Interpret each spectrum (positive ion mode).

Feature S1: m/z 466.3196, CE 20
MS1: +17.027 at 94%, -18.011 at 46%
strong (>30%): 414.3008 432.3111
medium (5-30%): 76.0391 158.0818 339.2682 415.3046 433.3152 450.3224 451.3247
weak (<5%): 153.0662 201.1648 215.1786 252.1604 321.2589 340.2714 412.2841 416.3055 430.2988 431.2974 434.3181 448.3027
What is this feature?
Tentative composition C26H44NO6+. Eluted at 4.5 min.

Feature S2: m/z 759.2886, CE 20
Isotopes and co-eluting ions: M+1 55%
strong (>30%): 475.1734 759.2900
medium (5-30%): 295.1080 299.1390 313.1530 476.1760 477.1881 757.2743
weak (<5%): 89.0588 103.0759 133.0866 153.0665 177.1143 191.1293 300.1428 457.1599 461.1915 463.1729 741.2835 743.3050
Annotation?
Tentative formulas, best first: C42H44N2NaO10+ (score 0.12, explains 97%). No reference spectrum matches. Eluted at 4.5 min.

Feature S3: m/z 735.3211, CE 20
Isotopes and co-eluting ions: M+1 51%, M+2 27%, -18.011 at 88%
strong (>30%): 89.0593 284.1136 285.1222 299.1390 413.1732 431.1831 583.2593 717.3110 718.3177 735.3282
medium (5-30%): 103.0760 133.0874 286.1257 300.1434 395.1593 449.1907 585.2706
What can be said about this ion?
Mass differences fit H2O to 717.3110. Fragments with one fitting formula: 89.0593 C4H9O2+. Often a marker: 89.0593 (polyethylene glycol unit); isomers are possible. Tentative formulas, best first: C32H51N2O17+ (score 0.12, explains 100%). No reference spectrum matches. Eluted at 4.5 min.

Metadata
Source: Homo sapiens
Instrument: Bruker Impact II QqTOF
Preparation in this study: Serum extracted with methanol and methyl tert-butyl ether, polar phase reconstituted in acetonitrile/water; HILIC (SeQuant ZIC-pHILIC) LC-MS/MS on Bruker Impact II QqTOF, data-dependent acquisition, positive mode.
Clinical group: decompensated NAFLD-related cirrhosis
Material: serum
Method: HILIC; SeQuant ZIC-pHILIC Column; Bruker Impact II QqTOF
Sample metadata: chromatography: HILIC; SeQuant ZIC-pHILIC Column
Study: Cirrhosis-related metabolomics study
